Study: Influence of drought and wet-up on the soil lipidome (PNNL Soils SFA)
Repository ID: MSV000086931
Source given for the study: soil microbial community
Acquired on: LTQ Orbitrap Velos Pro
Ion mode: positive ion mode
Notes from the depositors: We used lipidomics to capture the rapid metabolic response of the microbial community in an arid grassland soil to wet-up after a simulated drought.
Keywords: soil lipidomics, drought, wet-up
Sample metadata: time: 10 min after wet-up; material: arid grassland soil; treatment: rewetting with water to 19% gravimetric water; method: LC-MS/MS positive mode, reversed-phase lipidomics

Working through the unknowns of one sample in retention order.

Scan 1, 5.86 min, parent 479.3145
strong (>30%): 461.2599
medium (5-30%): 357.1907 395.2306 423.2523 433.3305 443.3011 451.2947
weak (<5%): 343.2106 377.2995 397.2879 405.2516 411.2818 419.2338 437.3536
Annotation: Ion formula probably C31H43O4+. This ion alone may not settle the call. Some main peaks are unassigned, so the spectrum may be mixed.

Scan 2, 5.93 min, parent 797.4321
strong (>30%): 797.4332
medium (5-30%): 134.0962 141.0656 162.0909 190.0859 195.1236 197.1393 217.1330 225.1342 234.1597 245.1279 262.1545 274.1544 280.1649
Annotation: Small ions: 141.0656 C6H9N2O2+, 134.0962 C9H12N+. No formula scored well. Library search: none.

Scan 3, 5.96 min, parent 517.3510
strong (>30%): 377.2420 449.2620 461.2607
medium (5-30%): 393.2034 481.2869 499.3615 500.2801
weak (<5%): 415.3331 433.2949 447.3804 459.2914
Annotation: Composition C31H49O6+; not identified further. A better scan would help confirm this. Some main peaks are unassigned, so the spectrum may be mixed.

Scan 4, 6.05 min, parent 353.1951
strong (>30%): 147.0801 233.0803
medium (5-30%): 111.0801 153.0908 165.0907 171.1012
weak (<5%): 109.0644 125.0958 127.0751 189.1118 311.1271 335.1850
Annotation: Likely formula C19H28O6 ([M+H]+, ion C19H29O6+). Estimated probability 0.95.
Fragment ions: m/z 111.0801 C7H11O+; m/z 147.0801 C10H11O+; m/z 153.0908 C9H13O2+; m/z 165.0907 C10H13O2+ (loss of C9H16O4); m/z 171.1012 C9H15O3+ (loss of C10H14O3)

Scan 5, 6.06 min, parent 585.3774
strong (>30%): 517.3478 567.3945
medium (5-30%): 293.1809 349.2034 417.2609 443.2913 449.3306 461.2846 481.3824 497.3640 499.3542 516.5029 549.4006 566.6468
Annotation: Composition C35H53O7+; not identified further. A better scan would help confirm this. Some main peaks are unassigned, so the spectrum may be mixed.

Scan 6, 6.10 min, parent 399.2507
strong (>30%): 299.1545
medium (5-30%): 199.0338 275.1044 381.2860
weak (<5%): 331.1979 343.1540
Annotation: Ion formula probably C18H40O7P+. A better scan would help confirm this. Some main peaks are unassigned, so the spectrum may be mixed.

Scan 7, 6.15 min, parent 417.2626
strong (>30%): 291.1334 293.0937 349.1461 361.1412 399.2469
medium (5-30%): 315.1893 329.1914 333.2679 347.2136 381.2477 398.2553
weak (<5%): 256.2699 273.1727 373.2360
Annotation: Composition C25H37O5+; not identified further. A better scan would help confirm this. Some main peaks are unassigned, so the spectrum may be mixed.

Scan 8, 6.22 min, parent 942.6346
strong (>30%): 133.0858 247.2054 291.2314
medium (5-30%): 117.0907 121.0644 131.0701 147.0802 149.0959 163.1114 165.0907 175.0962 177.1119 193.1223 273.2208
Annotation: [M+NH4]+ of C47H88O17; a weak lead is CCCCCCCCCc1ccc(OCCOCCOCCOCCOCCOCCOCCOCCOCCOCCOCCOCCOCCOCCOCCOCCO)cc1 or something close to it. Estimated probability 0.51.
Structure candidates for C47H88O17 [M+NH4]+, most likely first: CCCCCCCCCc1ccc(OCCOCCOCCOCCOCCOCCOCCOCCOCCOCCOCCOCCOCCOCCOCCOCCO)cc1 19%; CCCCCC(C)(CC)c1ccc(OCCOCCOCCOCCOCCOCCOCCOCCOCCOCCOCCOCCOCCOCCOCCOCCO)cc1 5%; CCCCCCC(C)(C)c1ccc(OCCOCCOCCOCCOCCOCCOCCOCCOCCOCCOCCOCCOCCOCCOCCOCCO)cc1 4%; CCCC(C)(CC(C)C)c1ccc(OCCOCCOCCOCCOCCOCCOCCOCCOCCOCCOCCOCCOCCOCCOCCOCCO)cc1 3%; not listed 69%
Fragment ions: m/z 117.0907 C6H13O2+; m/z 121.0644 C8H9O+; m/z 131.0701 C6H11O3+; m/z 133.0858 C6H13O3+; m/z 147.0802 C10H11O+; m/z 149.0959 C10H13O+; m/z 163.1114 C11H15O+; m/z 165.0907 C10H13O2+; m/z 175.0962 C8H15O4+; m/z 177.1119 C8H17O4+; m/z 193.1223 C12H17O2+; m/z 247.2054 C17H27O+; m/z 273.2208 C19H29O+; m/z 291.2314 C19H31O2+

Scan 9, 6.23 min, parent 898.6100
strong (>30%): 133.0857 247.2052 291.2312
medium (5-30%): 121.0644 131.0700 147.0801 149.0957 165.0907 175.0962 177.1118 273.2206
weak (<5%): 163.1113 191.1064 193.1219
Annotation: [M+NH4]+ of C45H84O16; a weak lead is CCCCCCCCCc1ccc(OCCOCCOCCOCCOCCOCCOCCOCCOCCOCCOCCOCCOCCOCCOCCO)cc1 or something close to it. Estimated probability 0.52.
Structure candidates for C45H84O16 [M+NH4]+, most likely first: CCCCCCCCCc1ccc(OCCOCCOCCOCCOCCOCCOCCOCCOCCOCCOCCOCCOCCOCCOCCO)cc1 25%; CCCCCC(C)(CC)c1ccc(OCCOCCOCCOCCOCCOCCOCCOCCOCCOCCOCCOCCOCCOCCOCCO)cc1 4%; not listed 71%
Fragment ions: m/z 121.0644 C8H9O+; m/z 131.0700 C6H11O3+; m/z 133.0857 C6H13O3+; m/z 147.0801 C10H11O+; m/z 149.0957 C10H13O+; m/z 163.1113 C11H15O+; m/z 165.0907 C10H13O2+; m/z 175.0962 C8H15O4+; m/z 177.1118 C8H17O4+; m/z 191.1064 C12H15O2+; m/z 193.1219 C12H17O2+; m/z 247.2052 C17H27O+; m/z 273.2206 C19H29O+; m/z 291.2312 C19H31O2+

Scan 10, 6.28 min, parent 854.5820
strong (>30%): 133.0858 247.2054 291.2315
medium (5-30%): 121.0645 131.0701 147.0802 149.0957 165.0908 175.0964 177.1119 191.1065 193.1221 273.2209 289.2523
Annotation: [M+NH4]+ of C43H80O15; a weak lead is CCCCCCCCCc1ccc(OCCOCCOCCOCCOCCOCCOCCOCCOCCOCCOCCOCCOCCOCCO)cc1 or something close to it. Likely class: Phenol ethers. Estimated probability 0.52.
Structure candidates for C43H80O15 [M+NH4]+, most likely first: CCCCCCCCCc1ccc(OCCOCCOCCOCCOCCOCCOCCOCCOCCOCCOCCOCCOCCOCCO)cc1 23%; CCC(C)CCC(CC)c1ccc(OCCOCCOCCOCCOCCOCCOCCOCCOCCOCCOCCOCCOCCOCCO)cc1 4%; CCCCCCC(C)(C)c1ccc(OCCOCCOCCOCCOCCOCCOCCOCCOCCOCCOCCOCCOCCOCCO)cc1 3%; not listed 70%
Fragment ions: m/z 121.0645 C8H9O+; m/z 131.0701 C6H11O3+; m/z 133.0858 C6H13O3+; m/z 147.0802 C10H11O+; m/z 149.0957 C10H13O+; m/z 165.0908 C10H13O2+; m/z 175.0964 C8H15O4+; m/z 177.1119 C8H17O4+; m/z 191.1065 C12H15O2+; m/z 193.1221 C12H17O2+; m/z 247.2054 C17H27O+; m/z 273.2209 C19H29O+; m/z 289.2523 C20H33O+; m/z 291.2315 C19H31O2+

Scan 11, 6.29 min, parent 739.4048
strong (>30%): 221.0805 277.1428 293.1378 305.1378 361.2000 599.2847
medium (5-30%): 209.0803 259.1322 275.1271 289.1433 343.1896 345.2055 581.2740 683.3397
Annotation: Candidate ion formulas, none certain: C42H59O11+, score 0.60. If right, neutral C42H58O11, [M+H]+. Under C42H59O11+: fragment formulas: 683.3397 C38H51O11+, 599.2847 C33H43O10+, 581.2740 C33H41O9+, 361.2000 C21H29O5+, 345.2055 C21H29O4+, 343.1896 C21H27O4+, 305.1378 C17H21O5+, 293.1378 C16H21O5+, 289.1433 C17H21O4+, 277.1428 C16H21O4+, 275.1271 C16H19O4+, 259.1322 C16H19O3+, 221.0805 C12H13O4+, 209.0803 C11H13O4+. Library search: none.

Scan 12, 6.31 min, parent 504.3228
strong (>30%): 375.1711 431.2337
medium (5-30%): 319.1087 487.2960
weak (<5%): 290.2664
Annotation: Ion formula probably C29H47NO4P+. Estimated probability 0.59.
Structure candidates for C29H43O4P [M+NH4]+, most likely first: CC(C)(C)c1cc2c(c(C(C)(C)C)c1)OP(=O)(O)Oc1c(cc(C(C)(C)C)cc1C(C)(C)C)C2 47%; not listed 53%
Fragment ions: m/z 319.1087 C17H20O4P+ (loss of C12H27N); m/z 375.1711 C21H28O4P+ (loss of C8H19N); m/z 431.2337 C25H36O4P+ (loss of C4H11N); m/z 487.2960 C29H44O4P+ (loss of NH3)

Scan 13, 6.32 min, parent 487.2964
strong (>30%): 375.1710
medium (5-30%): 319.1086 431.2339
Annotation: [M+H]+ of C29H43O4P; best candidate, uncertain: CC(C)(C)c1cc2c(c(C(C)(C)C)c1)OP(=O)(O)Oc1c(cc(C(C)(C)C)cc1C(C)(C)C)C2. Likely class: Organic phosphoric acids and derivatives. Estimated probability 0.54.
Structure candidates for C29H43O4P [M+H]+, most likely first: CC(C)(C)c1cc2c(c(C(C)(C)C)c1)OP(=O)(O)Oc1c(cc(C(C)(C)C)cc1C(C)(C)C)C2 54%; CC(C)(C)c1ccc2c(C(C)(C)C)c1Cc1c(C(C)(C)C)ccc(c1C(C)(C)C)OP(=O)(O)O2 4%; COP1(=O)Oc2c(cc(C(C)(C)C)cc2C(C)(C)C)-c2cc(C(C)(C)C)cc(C(C)(C)C)c2O1 4%; CC(C)(C)c1cc2c(c(C(C)(C)C)c1)Cc1c(cc(C(C)(C)C)cc1C(C)(C)C)OP(=O)(O)O2 4%; not listed 34%
Fragment ions: m/z 319.1086 C17H20O4P+ (loss of C12H24); m/z 375.1710 C21H28O4P+ (loss of C8H16); m/z 431.2339 C25H36O4P+ (loss of C4H8)

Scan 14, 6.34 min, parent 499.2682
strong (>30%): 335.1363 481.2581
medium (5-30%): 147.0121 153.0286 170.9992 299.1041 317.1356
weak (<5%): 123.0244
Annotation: Precursor loses H2O to 481.2581. Small ions: 153.0286 C6H5N2O3+. No formula scored well. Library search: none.

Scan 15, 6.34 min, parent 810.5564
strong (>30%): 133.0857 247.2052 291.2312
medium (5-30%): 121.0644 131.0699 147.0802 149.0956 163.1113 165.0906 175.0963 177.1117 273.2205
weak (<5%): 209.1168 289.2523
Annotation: [M+NH4]+ of C41H76O14; a weak lead is CCCCCCCCCc1ccc(OCCOCCOCCOCCOCCOCCOCCOCCOCCOCCOCCOCCOCCO)cc1 or something close to it. Estimated probability 0.53.
Structure candidates for C41H76O14 [M+NH4]+, most likely first: CCCCCCCCCc1ccc(OCCOCCOCCOCCOCCOCCOCCOCCOCCOCCOCCOCCOCCO)cc1 38%; CCC(C)CCC(CC)c1ccc(OCCOCCOCCOCCOCCOCCOCCOCCOCCOCCOCCOCCOCCO)cc1 6%; CCCCCCC(C)(C)c1ccc(OCCOCCOCCOCCOCCOCCOCCOCCOCCOCCOCCOCCOCCO)cc1 5%; CCCCCC(C)(CC)c1ccc(OCCOCCOCCOCCOCCOCCOCCOCCOCCOCCOCCOCCOCCO)cc1 4%; not listed 47%
Fragment ions: m/z 121.0644 C8H9O+; m/z 131.0699 C6H11O3+; m/z 133.0857 C6H13O3+; m/z 147.0802 C10H11O+; m/z 149.0956 C10H13O+; m/z 163.1113 C11H15O+; m/z 165.0906 C10H13O2+; m/z 175.0963 C8H15O4+; m/z 177.1117 C8H17O4+; m/z 209.1168 C12H17O3+; m/z 247.2052 C17H27O+; m/z 273.2205 C19H29O+; m/z 289.2523 C20H33O+; m/z 291.2312 C19H31O2+

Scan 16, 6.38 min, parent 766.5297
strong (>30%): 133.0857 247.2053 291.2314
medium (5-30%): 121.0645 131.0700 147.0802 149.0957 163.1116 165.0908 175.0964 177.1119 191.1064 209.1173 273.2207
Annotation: [M+NH4]+ of C39H72O13; a weak lead is CCCCCCCCCc1ccc(OCCOCCOCCOCCOCCOCCOCCOCCOCCOCCOCCOCCO)cc1 or something close to it. Estimated probability 0.53.
Structure candidates for C39H72O13 [M+NH4]+, most likely first: CCCCCCCCCc1ccc(OCCOCCOCCOCCOCCOCCOCCOCCOCCOCCOCCOCCO)cc1 36%; CCC(C)CCC(CC)c1ccc(OCCOCCOCCOCCOCCOCCOCCOCCOCCOCCOCCOCCO)cc1 4%; CCCCCCC(C)(C)c1ccc(OCCOCCOCCOCCOCCOCCOCCOCCOCCOCCOCCOCCO)cc1 3%; not listed 57%
Fragment ions: m/z 121.0645 C8H9O+; m/z 131.0700 C6H11O3+; m/z 133.0857 C6H13O3+; m/z 147.0802 C10H11O+; m/z 149.0957 C10H13O+; m/z 163.1116 C11H15O+; m/z 165.0908 C10H13O2+; m/z 175.0964 C8H15O4+; m/z 177.1119 C8H17O4+; m/z 191.1064 C12H15O2+; m/z 209.1173 C12H17O3+; m/z 247.2053 C17H27O+; m/z 273.2207 C19H29O+; m/z 291.2314 C19H31O2+

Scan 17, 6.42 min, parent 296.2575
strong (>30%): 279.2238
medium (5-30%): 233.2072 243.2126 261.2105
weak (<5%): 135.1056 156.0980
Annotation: Composition C18H34NO2+; not identified further. A better scan would help confirm this. Some main peaks are unassigned, so the spectrum may be mixed.

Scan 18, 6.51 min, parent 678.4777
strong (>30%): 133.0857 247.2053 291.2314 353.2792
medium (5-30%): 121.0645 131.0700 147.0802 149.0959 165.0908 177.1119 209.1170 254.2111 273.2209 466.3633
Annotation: [M+NH4]+ of C35H64O11; a weak lead is CCCCCCCCCc1ccc(OCCOCCOCCOCCOCCOCCOCCOCCOCCOCCO)cc1 or something close to it. Likely class: Phenol ethers. Estimated probability 0.52.
Structure candidates for C35H64O11 [M+NH4]+, most likely first: CCCCCCCCCc1ccc(OCCOCCOCCOCCOCCOCCOCCOCCOCCOCCO)cc1 34%; CC(C)CC(C)CC(C)c1ccc(OCCOCCOCCOCCOCCOCCOCCOCCOCCOCCO)cc1 6%; CCC(C)CCC(CC)c1ccc(OCCOCCOCCOCCOCCOCCOCCOCCOCCOCCO)cc1 6%; CCCCCCC(C)(C)c1ccc(OCCOCCOCCOCCOCCOCCOCCOCCOCCOCCO)cc1 4%; CC(C)CCCCCCc1ccc(OCCOCCOCCOCCOCCOCCOCCOCCOCCOCCO)cc1 3%; not listed 47%
Fragment ions: m/z 121.0645 C8H9O+; m/z 131.0700 C6H11O3+; m/z 133.0857 C6H13O3+; m/z 147.0802 C10H11O+; m/z 149.0959 C10H13O+; m/z 165.0908 C10H13O2+; m/z 177.1119 C8H17O4+; m/z 209.1170 C12H17O3+; m/z 247.2053 C17H27O+; m/z 254.2111 C15H28NO2+; m/z 273.2209 C19H29O+; m/z 291.2314 C19H31O2+; m/z 466.3633 C28H50O5+•

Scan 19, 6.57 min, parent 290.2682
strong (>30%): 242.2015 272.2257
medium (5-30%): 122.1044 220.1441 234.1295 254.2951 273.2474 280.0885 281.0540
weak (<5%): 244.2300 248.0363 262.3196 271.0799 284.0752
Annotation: Ion formula probably C16H36NO3+. Some main peaks are unassigned, so the spectrum may be mixed.

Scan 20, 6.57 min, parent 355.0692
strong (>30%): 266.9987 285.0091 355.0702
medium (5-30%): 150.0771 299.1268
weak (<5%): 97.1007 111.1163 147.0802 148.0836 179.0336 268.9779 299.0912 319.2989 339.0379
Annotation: Likely siloxane background ion. Estimated probability 0.95.

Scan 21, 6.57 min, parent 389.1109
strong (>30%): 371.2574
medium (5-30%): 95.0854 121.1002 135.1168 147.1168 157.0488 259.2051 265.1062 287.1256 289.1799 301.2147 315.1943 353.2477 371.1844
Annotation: Small ions: 147.1168 C11H15+, 135.1168 C10H15+, 121.1002 C9H13+, 95.0854 C7H11+. No formula scored well. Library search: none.

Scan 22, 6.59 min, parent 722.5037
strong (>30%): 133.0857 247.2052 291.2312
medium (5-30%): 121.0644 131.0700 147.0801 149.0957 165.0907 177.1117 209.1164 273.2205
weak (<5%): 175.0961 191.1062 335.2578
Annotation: [M+NH4]+ of C37H68O12; a weak lead is CCCCCCCCCc1ccc(OCCOCCOCCOCCOCCOCCOCCOCCOCCOCCOCCO)cc1 or something close to it. Likely class: Phenol ethers. Estimated probability 0.53.
Structure candidates for C37H68O12 [M+NH4]+, most likely first: CCCCCCCCCc1ccc(OCCOCCOCCOCCOCCOCCOCCOCCOCCOCCOCCO)cc1 39%; CCCCCCC(C)(C)c1ccc(OCCOCCOCCOCCOCCOCCOCCOCCOCCOCCOCCO)cc1 5%; CCC(C)CCC(CC)c1ccc(OCCOCCOCCOCCOCCOCCOCCOCCOCCOCCOCCO)cc1 5%; CCCCCC(C)(CC)c1ccc(OCCOCCOCCOCCOCCOCCOCCOCCOCCOCCOCCO)cc1 4%; not listed 47%
Fragment ions: m/z 121.0644 C8H9O+; m/z 131.0700 C6H11O3+; m/z 133.0857 C6H13O3+; m/z 147.0801 C10H11O+; m/z 149.0957 C10H13O+; m/z 165.0907 C10H13O2+; m/z 175.0961 C8H15O4+; m/z 177.1117 C8H17O4+; m/z 191.1062 C12H15O2+; m/z 209.1164 C12H17O3+; m/z 247.2052 C17H27O+; m/z 273.2205 C19H29O+; m/z 291.2312 C19H31O2+; m/z 335.2578 C21H35O3+

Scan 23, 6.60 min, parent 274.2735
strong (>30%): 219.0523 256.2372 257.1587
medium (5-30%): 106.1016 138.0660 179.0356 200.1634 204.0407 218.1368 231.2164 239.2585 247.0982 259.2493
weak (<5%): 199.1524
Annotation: Ion formula probably C16H36NO2+. Some main peaks are unassigned, so the spectrum may be mixed.

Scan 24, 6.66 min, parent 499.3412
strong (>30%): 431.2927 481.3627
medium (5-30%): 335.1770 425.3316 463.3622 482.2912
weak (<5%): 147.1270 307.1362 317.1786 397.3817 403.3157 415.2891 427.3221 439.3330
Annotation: Ion formula probably C31H47O5+. A better scan would help confirm this. Some main peaks are unassigned, so the spectrum may be mixed.

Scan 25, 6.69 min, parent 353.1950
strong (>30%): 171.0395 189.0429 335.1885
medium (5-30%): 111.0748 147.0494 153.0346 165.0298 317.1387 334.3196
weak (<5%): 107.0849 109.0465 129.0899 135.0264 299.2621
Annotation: Composition C19H29O6+; not identified further. A better scan would help confirm this. Some main peaks are unassigned, so the spectrum may be mixed.

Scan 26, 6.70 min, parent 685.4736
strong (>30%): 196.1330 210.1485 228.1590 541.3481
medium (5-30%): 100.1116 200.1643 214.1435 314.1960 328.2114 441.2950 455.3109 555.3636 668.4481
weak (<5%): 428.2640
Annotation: Likely formula C35H61N3O9 ([M+NH4]+, ion C35H65N4O9+). Likely class: Peptidomimetics. Estimated probability 0.98.
Structure candidates for C35H61N3O9 [M+NH4]+, most likely first: Enniatin A1, CCC(C)C1C(=O)OC(C(C)C)C(=O)N(C)C(C(C)CC)C(=O)OC(C(C)C)C(=O)N(C)C(C(C)C)C(=O)OC(C(C)C)C(=O)N1C 10%; CCC(C)C1C(=O)OC(C(C)C)C(=O)N(C)C(CC(C)C)C(=O)OC(C(C)C)C(=O)N(C)C(C(C)C)C(=O)OC(C(C)C)C(=O)N1C 3%; not listed 87%
Fragment ions: m/z 100.1116 C6H14N+; m/z 196.1330 C11H18NO2+; m/z 200.1643 C11H22NO2+; m/z 210.1485 C12H20NO2+; m/z 214.1435 C11H20NO3+; m/z 228.1590 C12H22NO3+; m/z 314.1960 C16H28NO5+; m/z 328.2114 C17H30NO5+; m/z 428.2640 C22H38NO7+; m/z 441.2950 C23H41N2O6+; m/z 455.3109 C24H43N2O6+; m/z 541.3481 C28H49N2O8+ (loss of C7H16N2O); m/z 555.3636 C29H51N2O8+ (loss of C6H14N2O); m/z 668.4481 C35H62N3O9+ (loss of NH3)

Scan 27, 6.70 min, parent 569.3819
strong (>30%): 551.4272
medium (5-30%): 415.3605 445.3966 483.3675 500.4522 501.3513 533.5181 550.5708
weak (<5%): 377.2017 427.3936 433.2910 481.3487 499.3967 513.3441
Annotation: Composition C35H53O6+; not identified further. A better scan would help confirm this. Some main peaks are unassigned, so the spectrum may be mixed.

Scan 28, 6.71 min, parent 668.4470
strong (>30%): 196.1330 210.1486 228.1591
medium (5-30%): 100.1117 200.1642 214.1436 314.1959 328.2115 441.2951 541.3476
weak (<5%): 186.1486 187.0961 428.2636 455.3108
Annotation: [M+H]+ of C35H61N3O9; a weak lead is CCC(C)C1C(=O)OC(C(C)C)C(=O)N(C)C(CC(C)C)C(=O)OC(C(C)C)C(=O)N(C)C(C(C)C)C(=O)OC(C(C)C)C(=O)N1C or something close to it. Likely class: Peptidomimetics. Estimated probability 0.52.
Structure candidates for C35H61N3O9 [M+H]+, most likely first: Enniatin A1, CCC(C)C1C(=O)OC(C(C)C)C(=O)N(C)C(C(C)CC)C(=O)OC(C(C)C)C(=O)N(C)C(C(C)C)C(=O)OC(C(C)C)C(=O)N1C 30%; CCC(C)C1C(=O)OC(C(C)C)C(=O)N(C)C(CC(C)C)C(=O)OC(C(C)C)C(=O)N(C)C(C(C)C)C(=O)OC(C(C)C)C(=O)N1C 7%; Enniatin E, CCC(C)C1C(=O)OC(C(C)C)C(=O)N(C)C(C(C)C)C(=O)OC(C(C)C)C(=O)N(C)C(CC(C)C)C(=O)OC(C(C)C)C(=O)N1C 4%; CCC(C)C1C(=O)OC(C(C)C)C(=O)N(C)C(C(C)C)C(=O)OC(C(C)C)C(=O)N(C)C(C(C)C)C(=O)OC(CC(C)C)C(=O)N1C 3%; not listed 56%
Fragment ions: m/z 100.1117 C6H14N+; m/z 186.1486 C10H20NO2+; m/z 196.1330 C11H18NO2+; m/z 200.1642 C11H22NO2+; m/z 210.1486 C12H20NO2+; m/z 214.1436 C11H20NO3+; m/z 228.1591 C12H22NO3+; m/z 314.1959 C16H28NO5+; m/z 328.2115 C17H30NO5+; m/z 428.2636 C22H38NO7+; m/z 441.2951 C23H41N2O6+; m/z 541.3476 C28H49N2O8+ (loss of C7H13NO)

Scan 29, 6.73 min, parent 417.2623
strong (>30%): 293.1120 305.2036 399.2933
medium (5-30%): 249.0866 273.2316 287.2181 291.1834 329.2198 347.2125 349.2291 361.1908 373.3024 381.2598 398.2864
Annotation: Composition C25H37O5+; not identified further. A better scan would help confirm this. Some main peaks are unassigned, so the spectrum may be mixed.
